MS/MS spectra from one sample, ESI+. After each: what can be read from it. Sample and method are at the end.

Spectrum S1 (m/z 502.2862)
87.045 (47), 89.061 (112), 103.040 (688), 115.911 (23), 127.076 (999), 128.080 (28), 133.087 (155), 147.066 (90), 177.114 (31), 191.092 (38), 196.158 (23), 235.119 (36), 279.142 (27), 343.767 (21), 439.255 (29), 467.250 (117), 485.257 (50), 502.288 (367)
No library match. Formula: undetermined. Small ions: 133.087 C6H13O3+, 103.040 C4H7O3+, 89.061 C4H9O2+. Commonly read as 133.087 (polyethylene glycol unit), though other structures fit. It comes off at 6.8 min.

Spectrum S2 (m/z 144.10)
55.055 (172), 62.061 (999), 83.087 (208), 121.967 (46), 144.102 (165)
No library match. Formula: undetermined. Small ions: 62.061 C2H8NO+. It comes off at 6.6 min.

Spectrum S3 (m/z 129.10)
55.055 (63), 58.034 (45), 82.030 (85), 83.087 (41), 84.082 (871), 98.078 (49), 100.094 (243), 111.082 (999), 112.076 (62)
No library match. Formula: undetermined. It comes off at 7.3 min.

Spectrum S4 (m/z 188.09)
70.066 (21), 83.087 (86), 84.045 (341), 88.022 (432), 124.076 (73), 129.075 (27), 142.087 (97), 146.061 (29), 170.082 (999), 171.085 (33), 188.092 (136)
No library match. Formula: undetermined. It comes off at 6.8 min.

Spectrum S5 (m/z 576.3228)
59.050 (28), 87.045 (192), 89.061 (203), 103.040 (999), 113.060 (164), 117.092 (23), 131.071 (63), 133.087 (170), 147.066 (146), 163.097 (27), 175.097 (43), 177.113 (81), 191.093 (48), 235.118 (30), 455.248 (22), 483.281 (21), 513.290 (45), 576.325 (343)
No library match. Formula: undetermined. Small ions: 133.087 C6H13O3+, 131.071 C6H11O3+, 113.060 C6H9O2+, 103.040 C4H7O3+, 89.061 C4H9O2+, 87.045 C4H7O2+. Commonly read as 133.087 (polyethylene glycol unit), 89.061 (polyethylene glycol unit), though other structures fit. It comes off at 7.0 min.

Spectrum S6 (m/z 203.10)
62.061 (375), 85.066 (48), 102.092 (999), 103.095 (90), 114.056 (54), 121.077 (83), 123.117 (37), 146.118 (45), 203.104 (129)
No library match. Formula: undetermined. Small ions: 102.092 C5H12NO+, 62.061 C2H8NO+. It comes off at 6.8 min.

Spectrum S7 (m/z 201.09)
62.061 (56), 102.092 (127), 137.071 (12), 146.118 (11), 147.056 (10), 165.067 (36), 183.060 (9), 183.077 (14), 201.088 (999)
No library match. Formula: undetermined. Small ions: 62.061 C2H8NO+. It comes off at 6.7 min.

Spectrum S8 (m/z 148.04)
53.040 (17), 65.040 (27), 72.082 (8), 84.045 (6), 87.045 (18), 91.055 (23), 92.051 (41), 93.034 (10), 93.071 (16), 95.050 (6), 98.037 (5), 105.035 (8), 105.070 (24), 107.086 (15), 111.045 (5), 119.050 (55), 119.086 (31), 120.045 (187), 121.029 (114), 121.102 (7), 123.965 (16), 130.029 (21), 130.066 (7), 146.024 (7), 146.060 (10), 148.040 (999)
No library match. Formula: undetermined. Small ions: 93.034 C6H5O+, 92.051 C6H6N+, 65.040 C5H5+, 53.040 C4H5+. It comes off at 6.3 min.

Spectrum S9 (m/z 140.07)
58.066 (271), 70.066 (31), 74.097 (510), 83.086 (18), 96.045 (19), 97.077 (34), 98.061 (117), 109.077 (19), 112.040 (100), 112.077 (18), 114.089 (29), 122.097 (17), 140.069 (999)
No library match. Formula: undetermined. Small ions: 112.040 C5H6NO2+, 98.061 C5H8NO+, 70.066 C4H8N+, 58.066 C3H8N+. It comes off at 6.6 min.

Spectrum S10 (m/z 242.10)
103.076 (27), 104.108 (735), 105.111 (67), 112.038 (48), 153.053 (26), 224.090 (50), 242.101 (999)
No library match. Formula: undetermined. Small ions: 104.108 C5H14NO+. Commonly read as 104.108 (choline), though other structures fit. It comes off at 7.4 min.

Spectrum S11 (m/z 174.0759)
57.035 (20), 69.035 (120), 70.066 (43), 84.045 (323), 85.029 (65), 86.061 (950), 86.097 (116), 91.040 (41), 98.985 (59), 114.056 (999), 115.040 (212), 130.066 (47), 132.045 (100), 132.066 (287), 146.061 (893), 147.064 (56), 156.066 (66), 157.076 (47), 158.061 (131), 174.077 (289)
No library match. Formula: undetermined. Small ions: 156.066 C7H10NO3+, 132.066 C5H10NO3+, 115.040 C5H7O3+, 114.056 C5H8NO2+, 86.097 C5H12N+, 86.061 C4H8NO+, 85.029 C4H5O2+, 84.045 C4H6NO+, 69.035 C4H5O+. Commonly read as 84.045 (glutamate or glutamine fragment), though other structures fit. It comes off at 6.4 min.

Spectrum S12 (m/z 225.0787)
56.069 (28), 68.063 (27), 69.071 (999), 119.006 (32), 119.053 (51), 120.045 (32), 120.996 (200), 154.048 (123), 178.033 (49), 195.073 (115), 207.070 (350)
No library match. Formula: undetermined. Small ions: 69.071 C5H9+. It comes off at 7.0 min.

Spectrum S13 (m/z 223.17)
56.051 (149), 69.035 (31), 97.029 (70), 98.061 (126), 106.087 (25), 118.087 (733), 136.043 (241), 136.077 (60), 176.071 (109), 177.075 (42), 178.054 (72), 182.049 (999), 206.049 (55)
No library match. Formula: undetermined. Small ions: 97.029 C5H5O2+. It comes off at 6.5 min.

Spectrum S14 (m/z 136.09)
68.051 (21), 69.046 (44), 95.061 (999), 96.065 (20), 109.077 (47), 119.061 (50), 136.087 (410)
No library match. Formula: undetermined. It comes off at 6.7 min.

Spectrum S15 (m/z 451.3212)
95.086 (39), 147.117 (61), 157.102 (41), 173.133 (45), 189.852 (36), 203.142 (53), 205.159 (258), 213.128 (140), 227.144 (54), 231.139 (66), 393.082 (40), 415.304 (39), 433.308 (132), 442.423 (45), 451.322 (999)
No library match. Formula: undetermined. Small ions: 173.133 C13H17+, 157.102 C12H13+, 147.117 C11H15+, 95.086 C7H11+. It comes off at 6.7 min.

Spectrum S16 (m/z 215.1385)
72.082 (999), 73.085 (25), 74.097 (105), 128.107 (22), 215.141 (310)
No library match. Formula: undetermined. Small ions: 74.097 C4H12N+, 72.082 C4H10N+. It comes off at 7.0 min.

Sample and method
Organism or sample type: Caulobacter_sp
Instrument: Q Exactive
Preparation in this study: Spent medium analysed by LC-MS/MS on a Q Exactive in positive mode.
Run details: material: spent medium; strain: URHA0033; treatment: bacterial isolate incubation in plant exudates; method: Q Exactive, positive mode, LC-MS/MS
Data set: Avena isolates exudates uptake
Tags: Avena, isolates, exudates, uptake
MassIVE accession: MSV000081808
